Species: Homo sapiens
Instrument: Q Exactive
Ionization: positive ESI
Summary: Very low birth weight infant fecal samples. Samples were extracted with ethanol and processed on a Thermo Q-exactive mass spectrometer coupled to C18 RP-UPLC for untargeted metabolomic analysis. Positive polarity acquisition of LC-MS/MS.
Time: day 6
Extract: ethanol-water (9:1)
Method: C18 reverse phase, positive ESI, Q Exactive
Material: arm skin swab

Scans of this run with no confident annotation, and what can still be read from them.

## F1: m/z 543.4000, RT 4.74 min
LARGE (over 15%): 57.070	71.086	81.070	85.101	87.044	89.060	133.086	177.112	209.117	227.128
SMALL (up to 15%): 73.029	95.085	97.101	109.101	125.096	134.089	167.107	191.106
Ranked ion formulas (unconfirmed): C29H55N2O7+ 0.20. Fragments with one fitting formula: 109.101 C8H13+, 97.101 C7H13+, 95.085 C7H11+, 89.060 C4H9O2+, 87.044 C4H7O2+, 85.101 C6H13+, 81.070 C6H9+, 73.029 C3H5O2+, 71.086 C5H11+, 57.070 C4H9+. Often a marker: 89.060 (polyethylene glycol unit); isomers are possible.

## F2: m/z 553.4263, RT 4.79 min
LARGE (over 15%): 57.070 [C4H9+]	71.086 [C5H11+]	85.101 [C6H13+]	89.060 [C4H9O2+]	133.086 [C6H13O3+]	255.232 [C16H31O2+]
SMALL (up to 15%): 69.070 [C5H9+]	73.065 [C4H9O+]	81.070 [C6H9+]	83.086 [C6H11+]	87.044 [C4H7O2+]	90.063	95.086 [C7H11+]	97.101 [C7H13+]	103.039 [C4H7O3+]	177.112 [C8H17O4+]	447.347
Ion C29H61O9+, likely [M+H]+ of C29H60O9; structure open. Likely class: Organooxygen compounds.
Candidates for C29H60O9 [M+H]+, with the chance of each: CCCCCCCCCCCCCOCCOCCOCCOCCOCCOCCOCCOCCO 8% | CCCCCCCCCCCCOCC(C)OCCOCCOCCOCCOCCOCCOCCO 6% | something else 86%

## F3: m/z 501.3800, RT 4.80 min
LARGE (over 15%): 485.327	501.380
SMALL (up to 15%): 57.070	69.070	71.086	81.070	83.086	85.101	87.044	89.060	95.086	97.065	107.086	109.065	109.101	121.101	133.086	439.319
Fragments with one fitting formula: 109.101 C8H13+, 109.065 C7H9O+, 107.086 C8H11+, 95.086 C7H11+, 89.060 C4H9O2+, 87.044 C4H7O2+, 85.101 C6H13+, 83.086 C6H11+, 81.070 C6H9+, 71.086 C5H11+, 69.070 C5H9+, 57.070 C4H9+. Often a marker: 89.060 (polyethylene glycol unit); isomers are possible.

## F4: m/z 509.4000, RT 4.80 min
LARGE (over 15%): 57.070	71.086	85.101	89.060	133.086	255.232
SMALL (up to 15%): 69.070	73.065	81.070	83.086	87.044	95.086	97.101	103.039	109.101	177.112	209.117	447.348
Fragments with one fitting formula: 109.101 C8H13+, 103.039 C4H7O3+, 95.086 C7H11+, 89.060 C4H9O2+, 87.044 C4H7O2+, 85.101 C6H13+, 83.086 C6H11+, 81.070 C6H9+, 71.086 C5H11+, 69.070 C5H9+, 57.070 C4H9+. Often a marker: 89.060 (polyethylene glycol unit); isomers are possible.

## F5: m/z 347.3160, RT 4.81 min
LARGE (over 15%): 57.070 [C4H9+]	71.086 [C5H11+]	85.101 [C6H13+]	87.044 [C4H7O2+]	89.060	131.070 [C6H11O3+]	133.086	151.097 [C6H15O4+]
SMALL (up to 15%): 99.117 [C7H15+]	107.071 [C4H11O3+]
[M+H]+ of C20H42O4; a weak lead is 2-[2-(2-tetradecoxyethoxy)ethoxy]ethanol, CCCCCCCCCCCCCCOCCOCCOCCO or something close to it. Likely class: Organooxygen compounds.
Candidates for C20H42O4 [M+H]+, with the chance of each: 2-[2-(2-tetradecoxyethoxy)ethoxy]ethanol, CCCCCCCCCCCCCCOCCOCCOCCO 70% | something else 30%

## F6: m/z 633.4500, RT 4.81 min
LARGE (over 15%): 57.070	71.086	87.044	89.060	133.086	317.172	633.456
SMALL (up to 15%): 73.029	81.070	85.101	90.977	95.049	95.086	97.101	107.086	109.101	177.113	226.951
Ranked ion formulas (unconfirmed): C34H66O8P+ 0.47. Fragments with one fitting formula: 109.101 C8H13+, 107.086 C8H11+, 97.101 C7H13+, 95.086 C7H11+, 89.060 C4H9O2+, 87.044 C4H7O2+, 85.101 C6H13+, 81.070 C6H9+, 73.029 C3H5O2+, 71.086 C5H11+, 57.070 C4H9+. Often a marker: 89.060 (polyethylene glycol unit); isomers are possible.

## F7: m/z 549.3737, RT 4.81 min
LARGE (over 15%): 59.050 [C3H7O+]	117.091 [C6H13O2+]	549.378 [C30H54NaO7+ (precursor)]
SMALL (up to 15%): 57.034 [C3H5O+]	57.070 [C4H9+]	71.086 [C5H11+]	81.070 [C6H9+]	87.044 [C4H7O2+]	89.060	109.102 [C8H13+]	115.076 [C6H11O2+]	133.086	175.133 [C9H19O3+]	233.175 [C12H25O4+]	447.348 [C28H47O4+]
Tentative composition C30H54NaO7+. Another ion of the same compound would help confirm this.

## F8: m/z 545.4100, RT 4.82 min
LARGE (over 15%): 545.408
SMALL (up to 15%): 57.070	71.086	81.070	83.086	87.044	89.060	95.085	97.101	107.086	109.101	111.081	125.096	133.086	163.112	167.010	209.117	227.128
Fragments with one fitting formula: 133.086 C6H13O3+, 109.101 C8H13+, 107.086 C8H11+, 97.101 C7H13+, 95.085 C7H11+, 89.060 C4H9O2+, 87.044 C4H7O2+, 83.086 C6H11+, 81.070 C6H9+, 71.086 C5H11+, 57.070 C4H9+. Often a marker: 133.086 (polyethylene glycol unit), 89.060 (polyethylene glycol unit); isomers are possible.
